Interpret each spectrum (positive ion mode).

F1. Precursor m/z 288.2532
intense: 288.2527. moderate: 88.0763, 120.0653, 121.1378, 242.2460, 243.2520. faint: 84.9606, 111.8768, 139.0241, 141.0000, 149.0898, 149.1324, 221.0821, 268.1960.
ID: Likely formula C16H33NO3 ([M+H]+, ion C16H34NO3+). It comes off at 3.6 min.

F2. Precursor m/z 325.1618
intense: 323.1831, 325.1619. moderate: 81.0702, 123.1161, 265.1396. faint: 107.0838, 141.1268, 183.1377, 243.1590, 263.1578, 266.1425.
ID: Likely formula C15H26O6 ([M+Na]+, ion C15H26NaO6+). It comes off at 3.6 min.
Ranked candidates for C15H26O6 [M+Na]+: 2,2-bis(acetyloxymethyl)heptyl acetate, CCCCCC(COC(C)=O)(COC(C)=O)COC(C)=O (0.08); (3,6-diacetyloxy-2,4-dimethylheptyl) acetate, CC(=O)OCC(C)C(OC(C)=O)C(C)CC(C)OC(C)=O (0.08); other (0.84)

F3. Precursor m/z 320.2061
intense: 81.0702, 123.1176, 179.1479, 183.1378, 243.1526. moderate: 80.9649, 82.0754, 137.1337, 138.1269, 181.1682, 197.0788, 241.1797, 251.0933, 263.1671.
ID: Tentative composition C15H30NO6+. This scan alone may not settle the call. It comes off at 3.6 min.

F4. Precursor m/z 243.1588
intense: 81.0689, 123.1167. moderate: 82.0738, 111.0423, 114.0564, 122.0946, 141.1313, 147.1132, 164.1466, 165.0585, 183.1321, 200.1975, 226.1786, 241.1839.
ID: Likely formula C13H22O4 ([M+H]+, ion C13H23O4+). This scan alone may not settle the call. It comes off at 3.6 min.

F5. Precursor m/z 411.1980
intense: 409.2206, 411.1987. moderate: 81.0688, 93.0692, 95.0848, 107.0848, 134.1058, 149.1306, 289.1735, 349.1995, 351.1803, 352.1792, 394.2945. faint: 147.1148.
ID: Likely formula C19H32O8 ([M+Na]+, ion C19H32NaO8+). It comes off at 3.7 min.

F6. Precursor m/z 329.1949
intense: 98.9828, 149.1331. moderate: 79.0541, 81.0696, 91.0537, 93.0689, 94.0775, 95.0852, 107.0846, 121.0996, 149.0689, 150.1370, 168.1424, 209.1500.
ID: Tentative composition C17H29O6+. It comes off at 3.7 min.
Ranked candidates for C17H28O6 [M+H]+: 2-(1-adamantylmethoxy)-6-(hydroxymethyl)oxane-3,4,5-triol, OCC1OC(OCC23CC4CC(CC(C4)C2)C3)C(O)C(O)C1O (0.22); other (0.78)

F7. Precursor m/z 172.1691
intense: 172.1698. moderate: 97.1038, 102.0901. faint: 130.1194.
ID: Tentative composition C10H22NO+. It comes off at 3.7 min.

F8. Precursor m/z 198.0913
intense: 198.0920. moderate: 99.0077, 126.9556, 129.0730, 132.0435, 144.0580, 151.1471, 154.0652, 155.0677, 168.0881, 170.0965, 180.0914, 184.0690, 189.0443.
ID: Tentative composition C13H12NO+. It comes off at 3.7 min.

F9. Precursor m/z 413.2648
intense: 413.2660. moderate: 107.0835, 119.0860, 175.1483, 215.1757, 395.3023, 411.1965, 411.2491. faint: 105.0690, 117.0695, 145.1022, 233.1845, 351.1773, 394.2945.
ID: Tentative composition C24H38NaO4+. This scan alone may not settle the call. It comes off at 3.8 min.

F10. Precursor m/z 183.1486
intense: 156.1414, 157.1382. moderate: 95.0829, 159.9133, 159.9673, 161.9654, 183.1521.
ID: Tentative composition C10H19N2O+. This scan alone may not settle the call. Some main peaks are unassigned, so the spectrum may be mixed. It comes off at 3.8 min.

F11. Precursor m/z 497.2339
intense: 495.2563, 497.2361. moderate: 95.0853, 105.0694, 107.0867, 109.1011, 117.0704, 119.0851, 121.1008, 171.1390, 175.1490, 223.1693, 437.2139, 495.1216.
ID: Precursor loses C2H4O2 to 437.2139. Small ions: 121.1008 C9H13+, 119.0851 C9H11+, 117.0704 C9H9+, 105.0694 C8H9+, 95.0853 C7H11+. It comes off at 3.9 min.

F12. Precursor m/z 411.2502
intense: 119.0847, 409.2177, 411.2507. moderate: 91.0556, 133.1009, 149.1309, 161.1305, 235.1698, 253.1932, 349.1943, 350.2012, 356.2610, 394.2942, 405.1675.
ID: Tentative composition C24H36NaO4+. It comes off at 3.9 min.

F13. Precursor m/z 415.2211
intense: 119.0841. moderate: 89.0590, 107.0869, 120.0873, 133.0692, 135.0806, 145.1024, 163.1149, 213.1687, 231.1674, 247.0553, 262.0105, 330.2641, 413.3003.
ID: Small ions: 135.0806 C9H11O+, 89.0590 C4H9O2+. It comes off at 3.9 min.

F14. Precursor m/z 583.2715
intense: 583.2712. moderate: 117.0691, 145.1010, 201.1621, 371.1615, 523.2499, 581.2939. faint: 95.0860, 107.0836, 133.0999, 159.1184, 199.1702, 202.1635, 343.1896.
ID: Precursor loses C2H4O2 to 523.2499. Small ions: 145.1010 C11H13+, 117.0691 C9H9+, 95.0860 C7H11+. It comes off at 3.9 min.

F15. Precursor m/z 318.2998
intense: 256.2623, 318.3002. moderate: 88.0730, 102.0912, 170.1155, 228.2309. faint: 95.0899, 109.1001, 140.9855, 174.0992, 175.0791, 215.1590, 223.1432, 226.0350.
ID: Tentative composition C18H40NO3+. It comes off at 3.9 min.

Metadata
Sample origin: Homo sapiens
Instrument: maXis
Study design: Stool or swab samples from American Gut Project participants were compared by dietary plant diversity: people eating more than 30 types of plants per week versus fewer than 10. Untargeted LC-MS data were processed with MZmine for feature-based molecular networking.
Sample metadata: method: maXis QTOF LC-MS; treatment: diet with fewer than 10 types of plants
Study: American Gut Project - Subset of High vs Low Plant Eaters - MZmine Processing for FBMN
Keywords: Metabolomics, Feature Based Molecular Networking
